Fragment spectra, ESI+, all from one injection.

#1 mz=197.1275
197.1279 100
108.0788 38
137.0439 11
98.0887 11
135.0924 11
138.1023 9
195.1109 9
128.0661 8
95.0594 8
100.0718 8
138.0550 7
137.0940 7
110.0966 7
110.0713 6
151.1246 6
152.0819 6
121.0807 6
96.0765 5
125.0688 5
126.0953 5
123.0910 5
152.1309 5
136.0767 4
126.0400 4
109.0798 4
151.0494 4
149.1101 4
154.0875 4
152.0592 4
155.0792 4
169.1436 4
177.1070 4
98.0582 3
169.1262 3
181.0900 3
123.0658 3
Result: Tentative composition C10H17N2O2+. Another ion of the same compound would help confirm this. tR 0.5 min.

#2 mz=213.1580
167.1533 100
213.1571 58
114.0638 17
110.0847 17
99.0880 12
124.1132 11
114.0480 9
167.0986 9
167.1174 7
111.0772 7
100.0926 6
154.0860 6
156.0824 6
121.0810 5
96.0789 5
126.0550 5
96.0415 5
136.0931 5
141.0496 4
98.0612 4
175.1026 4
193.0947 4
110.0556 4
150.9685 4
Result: Precursor loses CH2O2 to 167.1533. Candidate ion formulas, none certain: C11H21N2O2+ (44% of fragment height). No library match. tR 2.3 min.

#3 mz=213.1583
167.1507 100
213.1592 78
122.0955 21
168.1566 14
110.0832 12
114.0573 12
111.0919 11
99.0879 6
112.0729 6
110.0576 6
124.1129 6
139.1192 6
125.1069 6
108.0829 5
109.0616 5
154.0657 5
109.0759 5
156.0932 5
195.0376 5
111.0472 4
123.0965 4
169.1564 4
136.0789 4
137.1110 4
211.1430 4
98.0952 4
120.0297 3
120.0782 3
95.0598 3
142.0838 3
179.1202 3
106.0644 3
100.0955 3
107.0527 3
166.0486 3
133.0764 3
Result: Precursor loses C3H9NO2 to 122.0955. Small ions: 111.0919 C6H11N2+. Formula: undetermined. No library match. tR 2.4 min.

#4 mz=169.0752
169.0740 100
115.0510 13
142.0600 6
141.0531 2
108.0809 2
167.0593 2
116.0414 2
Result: Composition C11H9N2+; not identified further. A better scan would help confirm this. tR 2.6 min.

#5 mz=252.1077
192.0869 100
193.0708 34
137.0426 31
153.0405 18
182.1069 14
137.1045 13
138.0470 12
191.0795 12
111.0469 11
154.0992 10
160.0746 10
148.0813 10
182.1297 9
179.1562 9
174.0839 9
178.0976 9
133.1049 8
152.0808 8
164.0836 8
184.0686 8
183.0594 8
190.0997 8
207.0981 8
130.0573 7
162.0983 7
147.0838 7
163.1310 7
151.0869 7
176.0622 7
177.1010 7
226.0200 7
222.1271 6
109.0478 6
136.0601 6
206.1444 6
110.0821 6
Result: Precursor loses C2H4O2 to 192.0869. Small ions: 109.0478 C3H9O4+. Formula: undetermined. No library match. tR 2.7 min.

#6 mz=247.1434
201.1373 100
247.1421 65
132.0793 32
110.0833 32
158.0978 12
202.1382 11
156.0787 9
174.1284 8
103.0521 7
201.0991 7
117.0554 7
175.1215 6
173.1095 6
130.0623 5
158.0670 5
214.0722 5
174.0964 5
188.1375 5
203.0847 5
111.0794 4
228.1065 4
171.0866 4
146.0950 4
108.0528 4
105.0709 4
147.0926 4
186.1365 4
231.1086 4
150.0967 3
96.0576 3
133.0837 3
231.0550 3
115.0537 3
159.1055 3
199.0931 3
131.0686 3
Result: Tentative composition C14H19N2O2+. tR 2.7 min.
Peaks:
- 247.1421 precursor
- 201.1373 C13H17N2+ loss of CH2O2
- 175.1215 C11H15N2+ loss of C3H4O2
- 174.1284 C12H16N+ loss of C2H3NO2
- 146.0950 C10H12N+
- 132.0793 C9H10N+
- 111.0794 C7H11O+

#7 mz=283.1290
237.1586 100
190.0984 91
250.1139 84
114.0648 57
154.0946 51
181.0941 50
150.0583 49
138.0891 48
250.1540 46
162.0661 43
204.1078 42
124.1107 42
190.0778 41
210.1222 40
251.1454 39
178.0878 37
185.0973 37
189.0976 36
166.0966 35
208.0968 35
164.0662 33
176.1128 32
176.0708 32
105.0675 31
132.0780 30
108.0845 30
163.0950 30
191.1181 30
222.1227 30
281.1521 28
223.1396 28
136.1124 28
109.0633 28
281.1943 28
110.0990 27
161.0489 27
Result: Precursor loses C2H5NO2 to 208.0968. Small ions: 136.1124 C9H14N+, 114.0648 C4H8N3O+. Formula: undetermined. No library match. tR 2.7 min.

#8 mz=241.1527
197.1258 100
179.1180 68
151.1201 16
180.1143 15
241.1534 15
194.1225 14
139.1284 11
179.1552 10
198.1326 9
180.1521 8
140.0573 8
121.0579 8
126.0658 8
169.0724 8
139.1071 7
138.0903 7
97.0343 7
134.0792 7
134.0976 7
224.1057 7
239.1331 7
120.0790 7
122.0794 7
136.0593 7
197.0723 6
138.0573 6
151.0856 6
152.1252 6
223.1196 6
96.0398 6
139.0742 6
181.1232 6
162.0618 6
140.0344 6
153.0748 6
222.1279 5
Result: Tentative composition C12H21N2O3+. A better scan would help confirm this. tR 2.8 min.

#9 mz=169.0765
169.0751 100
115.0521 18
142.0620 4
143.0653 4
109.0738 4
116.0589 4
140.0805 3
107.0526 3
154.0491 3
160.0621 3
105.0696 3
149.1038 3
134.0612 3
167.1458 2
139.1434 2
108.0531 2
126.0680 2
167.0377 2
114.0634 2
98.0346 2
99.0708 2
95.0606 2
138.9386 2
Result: Composition C11H9N2+; not identified further. A better scan would help confirm this. tR 3.1 min.

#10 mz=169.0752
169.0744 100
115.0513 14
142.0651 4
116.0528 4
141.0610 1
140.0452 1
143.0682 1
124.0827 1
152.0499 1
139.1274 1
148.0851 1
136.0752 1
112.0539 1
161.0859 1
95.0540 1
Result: Composition C11H9N2+; not identified further. A better scan would help confirm this. tR 3.2 min.

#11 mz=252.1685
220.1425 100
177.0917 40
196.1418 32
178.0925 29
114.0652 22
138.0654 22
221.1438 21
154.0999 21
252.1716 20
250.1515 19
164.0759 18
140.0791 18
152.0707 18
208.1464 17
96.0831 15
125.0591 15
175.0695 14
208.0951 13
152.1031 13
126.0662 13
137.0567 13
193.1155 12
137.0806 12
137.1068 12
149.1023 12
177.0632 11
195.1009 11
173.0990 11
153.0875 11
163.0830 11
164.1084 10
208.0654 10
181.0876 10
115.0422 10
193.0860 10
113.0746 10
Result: Tentative composition C13H22N3O2+. A better scan would help confirm this. tR 3.4 min.

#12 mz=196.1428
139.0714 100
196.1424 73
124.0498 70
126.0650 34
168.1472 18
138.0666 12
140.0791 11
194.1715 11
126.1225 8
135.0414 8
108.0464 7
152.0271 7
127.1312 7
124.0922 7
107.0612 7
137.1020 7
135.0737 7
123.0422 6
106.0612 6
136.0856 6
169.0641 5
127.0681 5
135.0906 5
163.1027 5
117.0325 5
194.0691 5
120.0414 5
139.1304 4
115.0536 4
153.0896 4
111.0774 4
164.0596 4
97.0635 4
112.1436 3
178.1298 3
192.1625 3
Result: Composition C10H18N3O+; not identified further. A better scan would help confirm this. tR 3.4 min.

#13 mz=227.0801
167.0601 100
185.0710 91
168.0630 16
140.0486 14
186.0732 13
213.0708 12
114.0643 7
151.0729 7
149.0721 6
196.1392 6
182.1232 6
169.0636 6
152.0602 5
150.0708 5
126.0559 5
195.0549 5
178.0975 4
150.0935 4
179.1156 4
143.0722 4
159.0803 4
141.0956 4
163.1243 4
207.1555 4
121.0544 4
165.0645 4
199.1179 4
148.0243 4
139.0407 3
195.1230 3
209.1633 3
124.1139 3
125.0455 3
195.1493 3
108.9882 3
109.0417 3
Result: Likely methyl 9H-pyrido[3,4-b]indole-3-carboxylate, COC(=O)c1cc2c(cn1)[nH]c1ccccc12 (C13H10N2O2, [M+H]+). tR 3.5 min.
Ranked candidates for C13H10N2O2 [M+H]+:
- methyl 9H-pyrido[3,4-b]indole-3-carboxylate, COC(=O)c1cc2c(cn1)[nH]c1ccccc12 (0.70)
- COC(=O)c1nccc2c1[nH]c1ccccc12 (0.08)
- other (0.22)
Peaks:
- 195.0549 C12H7N2O+ loss of CH4O
- 185.0710 C11H9N2O+ loss of C2H2O
- 167.0601 C11H7N2+ (*c1cc2c(cn1)[nH]c1ccccc12)
- 140.0486 C10H6N+ loss of C3H5NO2

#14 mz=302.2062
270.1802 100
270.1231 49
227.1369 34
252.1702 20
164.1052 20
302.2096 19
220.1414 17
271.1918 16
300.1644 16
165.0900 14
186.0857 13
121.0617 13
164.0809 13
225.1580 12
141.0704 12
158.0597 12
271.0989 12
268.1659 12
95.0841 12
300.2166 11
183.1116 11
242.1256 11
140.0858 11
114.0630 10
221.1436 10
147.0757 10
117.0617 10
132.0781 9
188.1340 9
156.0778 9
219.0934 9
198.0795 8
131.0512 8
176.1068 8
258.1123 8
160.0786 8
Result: Tentative composition C14H28N3O4+. Another ion of the same compound would help confirm this. tR 3.5 min.
Peaks:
- 302.2096 precursor
- 270.1802 C13H24N3O3+ loss of CH4O
- 268.1659 C13H22N3O3+ loss of CH6O
- 252.1702 C13H22N3O2+ loss of CH6O2
- 227.1369 C11H19N2O3+ loss of C3H9NO
- 225.1580 C12H21N2O2+ loss of C2H7NO2
- 186.0857 C7H12N3O3+
- 183.1116 C9H15N2O2+
- 176.1068 C11H14NO+
- 165.0900 C10H13O2+
- 164.1052 C10H14NO+
- 164.0809 C8H10N3O+
- 158.0597 C10H8NO+
- 147.0757 C5H11N2O3+
- 141.0704 C11H9+
- 121.0617 C3H9N2O3+
- 95.0841 C7H11+

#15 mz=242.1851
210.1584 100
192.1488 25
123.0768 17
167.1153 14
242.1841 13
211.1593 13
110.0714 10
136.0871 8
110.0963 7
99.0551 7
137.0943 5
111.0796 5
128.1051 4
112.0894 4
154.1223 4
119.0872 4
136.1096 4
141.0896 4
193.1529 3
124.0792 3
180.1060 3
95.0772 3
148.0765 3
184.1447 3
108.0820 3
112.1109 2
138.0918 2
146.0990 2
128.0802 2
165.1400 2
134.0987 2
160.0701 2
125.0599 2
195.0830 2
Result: Precursor loses CH4O to 210.1584. Small ions: 110.0963 C7H12N+. Candidate ion formulas, none certain: C12H24N3O2+ (62% of fragment height). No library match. tR 3.5 min.

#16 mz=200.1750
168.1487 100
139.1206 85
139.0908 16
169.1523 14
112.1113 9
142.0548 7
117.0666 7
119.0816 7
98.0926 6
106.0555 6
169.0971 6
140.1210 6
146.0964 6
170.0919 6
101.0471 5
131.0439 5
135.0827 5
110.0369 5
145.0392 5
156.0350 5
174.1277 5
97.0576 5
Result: Precursor loses CH4O to 168.1487. Small ions: 112.1113 C7H14N+. Formula: undetermined. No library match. tR 3.6 min.

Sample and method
Source given for the study: animalia
Mass spectrometer: maXis
Preparation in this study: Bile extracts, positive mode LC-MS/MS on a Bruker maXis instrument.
Material: bile
Method: positive mode LC-MS/MS, maXis
Title: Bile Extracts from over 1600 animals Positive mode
